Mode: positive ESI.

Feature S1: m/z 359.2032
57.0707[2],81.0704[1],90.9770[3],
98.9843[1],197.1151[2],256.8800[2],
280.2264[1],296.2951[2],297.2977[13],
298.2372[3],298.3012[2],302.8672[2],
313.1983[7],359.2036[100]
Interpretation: Precursor loses CH2O2 to 313.1983. By mass alone: 81.0704 C6H9+, 57.0707 C4H9+. No formula scored well. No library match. Retention time: 68.0 min.

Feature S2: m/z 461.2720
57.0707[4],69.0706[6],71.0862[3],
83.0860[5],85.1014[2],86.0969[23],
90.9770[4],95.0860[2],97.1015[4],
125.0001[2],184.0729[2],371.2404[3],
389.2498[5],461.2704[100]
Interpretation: By mass alone: 97.1015 C7H13+, 95.0860 C7H11+, 86.0969 C5H12N+, 85.1014 C6H13+, 83.0860 C6H11+, 71.0862 C5H11+, 69.0706 C5H9+. No formula scored well. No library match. Retention time: 68.0 min.

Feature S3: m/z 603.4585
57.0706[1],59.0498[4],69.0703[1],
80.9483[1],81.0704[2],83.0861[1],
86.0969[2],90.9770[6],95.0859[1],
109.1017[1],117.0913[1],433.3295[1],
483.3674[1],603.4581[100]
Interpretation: By mass alone: 117.0913 C6H13O2+, 109.1017 C8H13+, 95.0859 C7H11+, 86.0969 C5H12N+, 83.0861 C6H11+, 81.0704 C6H9+, 69.0703 C5H9+, 59.0498 C3H7O+, 57.0706 C4H9+. No formula scored well. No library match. Retention time: 68.1 min.

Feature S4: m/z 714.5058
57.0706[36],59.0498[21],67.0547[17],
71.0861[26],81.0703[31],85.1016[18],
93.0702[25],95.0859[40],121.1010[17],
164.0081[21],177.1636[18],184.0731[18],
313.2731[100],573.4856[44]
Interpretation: Ion formula C39H73NO8P+; adduct and structure open. Retention time: 68.2 min.
Assigned peaks: 184.0731 = C5H15NO4P+; 177.1636 = C13H21+; 121.1010 = C9H13+; 95.0859 = C7H11+; 93.0702 = C7H9+; 85.1016 = C6H13+; 81.0703 = C6H9+; 71.0861 = C5H11+; 67.0547 = C5H7+; 59.0498 = C3H7O+; 57.0706 = C4H9+

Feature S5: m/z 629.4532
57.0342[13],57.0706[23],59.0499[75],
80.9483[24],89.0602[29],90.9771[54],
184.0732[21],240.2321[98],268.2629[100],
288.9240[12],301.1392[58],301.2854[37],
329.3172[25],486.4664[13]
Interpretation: Tentative composition C35H66O7P+. Another ion of the same compound would help confirm this. Retention time: 68.2 min.

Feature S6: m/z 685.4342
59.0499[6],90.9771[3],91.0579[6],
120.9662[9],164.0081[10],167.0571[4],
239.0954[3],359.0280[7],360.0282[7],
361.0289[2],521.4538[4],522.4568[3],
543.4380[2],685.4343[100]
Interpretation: By mass alone: 167.0571 C6H7N4O2+, 59.0499 C3H7O+. No formula scored well. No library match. Retention time: 68.2 min.

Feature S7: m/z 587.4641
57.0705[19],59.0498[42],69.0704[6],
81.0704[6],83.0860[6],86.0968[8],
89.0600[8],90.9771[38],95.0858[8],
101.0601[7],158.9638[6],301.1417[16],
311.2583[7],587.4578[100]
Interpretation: By mass alone: 101.0601 C5H9O2+, 95.0858 C7H11+, 89.0600 C4H9O2+, 86.0968 C5H12N+, 83.0860 C6H11+, 81.0704 C6H9+, 69.0704 C5H9+, 59.0498 C3H7O+, 57.0705 C4H9+. No formula scored well. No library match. Retention time: 68.2 min.

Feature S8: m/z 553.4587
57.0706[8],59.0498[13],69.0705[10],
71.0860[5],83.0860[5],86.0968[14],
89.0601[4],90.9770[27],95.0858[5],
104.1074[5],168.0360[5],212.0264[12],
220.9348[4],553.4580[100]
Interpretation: By mass alone: 104.1074 C5H14NO+, 95.0858 C7H11+, 89.0601 C4H9O2+, 86.0968 C5H12N+, 83.0860 C6H11+, 71.0860 C5H11+, 69.0705 C5H9+, 59.0498 C3H7O+, 57.0706 C4H9+. No formula scored well. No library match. Retention time: 68.2 min.

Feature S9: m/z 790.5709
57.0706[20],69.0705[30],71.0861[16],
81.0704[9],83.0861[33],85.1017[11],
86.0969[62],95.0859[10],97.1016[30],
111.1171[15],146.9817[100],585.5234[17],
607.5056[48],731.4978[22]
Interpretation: Tentative composition C44H82NNaO7P+. Retention time: 68.2 min.
Assigned peaks: 585.5234 = C37H70NaO3+; 146.9817 = C2H5NaO4P+; 111.1171 = C8H15+; 97.1016 = C7H13+; 95.0859 = C7H11+; 86.0969 = C5H12N+; 85.1017 = C6H13+; 83.0861 = C6H11+; 81.0704 = C6H9+; 71.0861 = C5H11+; 69.0705 = C5H9+; 57.0706 = C4H9+

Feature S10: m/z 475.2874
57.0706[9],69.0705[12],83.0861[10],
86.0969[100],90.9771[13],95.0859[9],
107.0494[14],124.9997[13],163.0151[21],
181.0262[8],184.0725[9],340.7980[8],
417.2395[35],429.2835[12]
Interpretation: Precursor loses CH2O2 to 429.2835. By mass alone: 107.0494 C7H7O+, 95.0859 C7H11+, 86.0969 C5H12N+, 83.0861 C6H11+, 69.0705 C5H9+, 57.0706 C4H9+. No formula scored well. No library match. Retention time: 68.2 min.

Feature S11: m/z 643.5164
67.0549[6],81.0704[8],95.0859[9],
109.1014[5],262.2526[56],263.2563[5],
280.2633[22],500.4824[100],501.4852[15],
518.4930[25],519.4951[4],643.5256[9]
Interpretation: Tentatively CCCCCCCCCC=CCCC=CC(O)C(COP(=O)(O)CCN)NC(=O)CCCCCCCCCCCCCCC or a related isomer (C36H71N2O5P, [M+H]+). Likely class: Sphingolipids. Retention time: 68.3 min.
Assigned peaks: 643.5256 = C36H72N2O5P+ (precursor); 518.4930 = C34H64NO2+; 500.4824 = C34H62NO+; 280.2633 = C18H34NO+; 109.1014 = C8H13+; 95.0859 = C7H11+; 81.0704 = C6H9+; 67.0549 = C5H7+
Candidates for C36H71N2O5P [M+H]+, with the chance of each: CCCCCCCCCC=CCCC=CC(O)C(COP(=O)(O)CCN)NC(=O)CCCCCCCCCCCCCCC (28%); not listed (72%)

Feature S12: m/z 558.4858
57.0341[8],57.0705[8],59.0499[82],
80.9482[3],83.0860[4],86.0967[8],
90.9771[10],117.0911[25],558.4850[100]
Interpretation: By mass alone: 117.0911 C6H13O2+, 86.0967 C5H12N+, 59.0499 C3H7O+, 57.0705 C4H9+, 57.0341 C3H5O+. Candidate ion formulas, none certain: C36H64NO3+ 0.36. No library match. Retention time: 68.4 min.

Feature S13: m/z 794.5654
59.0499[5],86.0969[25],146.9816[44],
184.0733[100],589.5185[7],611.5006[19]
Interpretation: Tentative composition C45H81NO8P+. Retention time: 68.5 min.
Assigned peaks: 611.5006 = C33H72O7P+; 589.5185 = C38H69O4+; 184.0733 = C5H15NO4P+; 86.0969 = C5H12N+; 59.0499 = C3H7O+

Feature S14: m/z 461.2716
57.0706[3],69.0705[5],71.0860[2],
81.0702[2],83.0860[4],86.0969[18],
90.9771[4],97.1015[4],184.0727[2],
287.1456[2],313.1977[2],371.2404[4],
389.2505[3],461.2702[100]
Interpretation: By mass alone: 97.1015 C7H13+, 86.0969 C5H12N+, 83.0860 C6H11+, 81.0702 C6H9+, 71.0860 C5H11+, 69.0705 C5H9+, 57.0706 C4H9+. No formula scored well. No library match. Retention time: 68.5 min.

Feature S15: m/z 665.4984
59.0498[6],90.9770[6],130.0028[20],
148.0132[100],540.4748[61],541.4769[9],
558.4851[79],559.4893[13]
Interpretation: C36H71N2NaO5P+; most likely C36H71N2O5P as [M+Na]+. No structure assigned. Another ion of the same compound would help confirm this. Retention time: 68.5 min.
Assigned peaks: 540.4748 = C34H63NNaO2+; 148.0132 = C2H8NNaO3P+; 59.0498 = C3H7O+

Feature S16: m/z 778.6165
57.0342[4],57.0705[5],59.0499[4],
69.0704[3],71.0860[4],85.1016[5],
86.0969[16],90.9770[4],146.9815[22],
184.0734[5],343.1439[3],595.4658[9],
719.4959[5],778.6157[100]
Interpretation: By mass alone: 86.0969 C5H12N+, 85.1016 C6H13+, 71.0860 C5H11+, 69.0704 C5H9+, 59.0499 C3H7O+, 57.0705 C4H9+, 57.0342 C3H5O+. No formula scored well. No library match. Retention time: 68.5 min.

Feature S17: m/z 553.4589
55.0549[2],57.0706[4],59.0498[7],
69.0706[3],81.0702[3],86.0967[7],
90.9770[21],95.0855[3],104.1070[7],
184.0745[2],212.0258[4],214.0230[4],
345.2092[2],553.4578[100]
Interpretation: By mass alone: 104.1070 C5H14NO+, 95.0855 C7H11+, 86.0967 C5H12N+, 81.0702 C6H9+, 69.0706 C5H9+, 59.0498 C3H7O+, 57.0706 C4H9+, 55.0549 C4H7+. No formula scored well. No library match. Retention time: 68.5 min.

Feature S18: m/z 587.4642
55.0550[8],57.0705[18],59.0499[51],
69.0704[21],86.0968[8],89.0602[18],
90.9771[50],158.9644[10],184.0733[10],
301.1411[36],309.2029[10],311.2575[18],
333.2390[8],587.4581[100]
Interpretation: By mass alone: 89.0602 C4H9O2+, 86.0968 C5H12N+, 69.0704 C5H9+, 59.0499 C3H7O+, 57.0705 C4H9+, 55.0550 C4H7+. No formula scored well. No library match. Retention time: 68.6 min.

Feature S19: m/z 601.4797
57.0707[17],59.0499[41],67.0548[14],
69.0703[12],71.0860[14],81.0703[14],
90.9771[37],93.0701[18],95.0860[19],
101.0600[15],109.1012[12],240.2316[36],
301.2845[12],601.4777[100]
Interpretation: By mass alone: 109.1012 C8H13+, 101.0600 C5H9O2+, 95.0860 C7H11+, 93.0701 C7H9+, 81.0703 C6H9+, 71.0860 C5H11+, 69.0703 C5H9+, 67.0548 C5H7+, 59.0499 C3H7O+. No formula scored well. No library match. Retention time: 68.6 min.

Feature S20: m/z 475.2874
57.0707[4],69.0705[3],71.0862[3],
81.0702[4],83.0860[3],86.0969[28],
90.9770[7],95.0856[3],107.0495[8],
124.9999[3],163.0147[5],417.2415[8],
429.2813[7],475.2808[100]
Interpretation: By mass alone: 107.0495 C7H7O+, 95.0856 C7H11+, 86.0969 C5H12N+, 83.0860 C6H11+, 81.0702 C6H9+, 71.0862 C5H11+, 69.0705 C5H9+. No formula scored well. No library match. Retention time: 68.7 min.

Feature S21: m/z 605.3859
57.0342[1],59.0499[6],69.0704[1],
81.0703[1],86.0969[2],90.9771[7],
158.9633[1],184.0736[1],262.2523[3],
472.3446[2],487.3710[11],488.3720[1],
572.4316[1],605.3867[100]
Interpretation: By mass alone: 86.0969 C5H12N+, 81.0703 C6H9+, 69.0704 C5H9+, 59.0499 C3H7O+, 57.0342 C3H5O+. No formula scored well. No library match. Retention time: 68.7 min.

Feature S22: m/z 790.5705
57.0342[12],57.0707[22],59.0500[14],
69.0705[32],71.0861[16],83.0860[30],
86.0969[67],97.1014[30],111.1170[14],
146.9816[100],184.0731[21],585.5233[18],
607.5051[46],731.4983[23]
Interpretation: Tentatively the lipid PC O-36:4 (C44H82NO7P, [M+Na]+). Retention time: 68.7 min.
Assigned peaks: 731.4983 = C41H73NaO7P+ (loss of C3H9N); 585.5233 = C37H70NaO3+; 146.9816 = C2H5NaO4P+; 111.1170 = C8H15+; 97.1014 = C7H13+; 86.0969 = C5H12N+; 83.0860 = C6H11+; 71.0861 = C5H11+; 69.0705 = C5H9+; 59.0500 = C3H7O+; 57.0707 = C4H9+; 57.0342 = C3H5O+

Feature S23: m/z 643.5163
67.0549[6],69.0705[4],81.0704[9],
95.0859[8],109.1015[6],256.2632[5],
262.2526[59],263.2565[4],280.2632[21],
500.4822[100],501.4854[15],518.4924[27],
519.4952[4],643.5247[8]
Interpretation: Ion formula C36H72N2O5P+; adduct and structure open. Retention time: 68.7 min.

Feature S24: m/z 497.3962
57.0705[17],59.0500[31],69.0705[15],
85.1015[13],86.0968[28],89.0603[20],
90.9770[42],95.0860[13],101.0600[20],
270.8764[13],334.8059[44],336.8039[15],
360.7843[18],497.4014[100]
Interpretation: By mass alone: 101.0600 C5H9O2+, 95.0860 C7H11+, 89.0603 C4H9O2+, 86.0968 C5H12N+, 85.1015 C6H13+, 69.0705 C5H9+, 57.0705 C4H9+. No formula scored well. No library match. Retention time: 68.7 min.

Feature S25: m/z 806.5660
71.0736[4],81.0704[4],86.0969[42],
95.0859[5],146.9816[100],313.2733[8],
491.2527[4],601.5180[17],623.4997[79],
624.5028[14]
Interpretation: C44H82NNaO8P+; most likely C44H82NO8P as [M+Na]+. No structure assigned. Likely class: Glycerophospholipids. Retention time: 68.7 min.
Assigned peaks: 601.5180 = C37H70NaO4+; 146.9816 = C2H5NaO4P+; 95.0859 = C7H11+; 86.0969 = C5H12N+; 81.0704 = C6H9+

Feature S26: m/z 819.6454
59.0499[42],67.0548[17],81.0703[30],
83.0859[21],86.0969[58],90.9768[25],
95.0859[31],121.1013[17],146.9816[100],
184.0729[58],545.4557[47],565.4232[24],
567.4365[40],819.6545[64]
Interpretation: By mass alone: 121.1013 C9H13+, 95.0859 C7H11+, 86.0969 C5H12N+, 83.0859 C6H11+, 81.0703 C6H9+, 67.0548 C5H7+, 59.0499 C3H7O+. No formula scored well. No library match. Retention time: 68.8 min.

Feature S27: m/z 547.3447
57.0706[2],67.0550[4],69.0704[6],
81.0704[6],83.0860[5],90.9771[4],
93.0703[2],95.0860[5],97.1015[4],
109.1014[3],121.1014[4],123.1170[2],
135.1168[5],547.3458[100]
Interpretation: By mass alone: 135.1168 C10H15+, 123.1170 C9H15+, 121.1014 C9H13+, 109.1014 C8H13+, 97.1015 C7H13+, 95.0860 C7H11+, 93.0703 C7H9+, 83.0860 C6H11+, 81.0704 C6H9+, 69.0704 C5H9+, 67.0550 C5H7+, 57.0706 C4H9+. No formula scored well. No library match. Retention time: 68.8 min.

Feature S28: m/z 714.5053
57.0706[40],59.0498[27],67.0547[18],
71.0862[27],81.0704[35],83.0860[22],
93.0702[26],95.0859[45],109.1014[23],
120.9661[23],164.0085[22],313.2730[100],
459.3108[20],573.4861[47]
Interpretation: Ion formula C39H73NO8P+; adduct and structure open. Retention time: 68.8 min.
Assigned peaks: 459.3108 = C21H48O8P+; 109.1014 = C8H13+; 95.0859 = C7H11+; 93.0702 = C7H9+; 83.0860 = C6H11+; 81.0704 = C6H9+; 71.0862 = C5H11+; 67.0547 = C5H7+; 59.0498 = C3H7O+; 57.0706 = C4H9+

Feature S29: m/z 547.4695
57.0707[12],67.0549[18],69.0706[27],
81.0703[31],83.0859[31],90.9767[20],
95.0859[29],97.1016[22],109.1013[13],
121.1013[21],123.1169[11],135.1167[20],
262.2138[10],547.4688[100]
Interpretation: By mass alone: 135.1167 C10H15+, 123.1169 C9H15+, 121.1013 C9H13+, 109.1013 C8H13+, 97.1016 C7H13+, 95.0859 C7H11+, 83.0859 C6H11+, 81.0703 C6H9+, 69.0706 C5H9+, 67.0549 C5H7+. No formula scored well. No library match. Retention time: 68.8 min.

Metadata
Organism or sample type: Bathymodiolus azoricus
Mass spectrometer: Q Exactive
Preparation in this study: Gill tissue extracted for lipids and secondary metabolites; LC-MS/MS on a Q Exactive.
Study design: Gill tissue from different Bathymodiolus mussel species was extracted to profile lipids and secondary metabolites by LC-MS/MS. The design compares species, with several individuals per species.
This injection: material: gill tissue
Project: Bathymodiolus comp
Tags: metabolomics
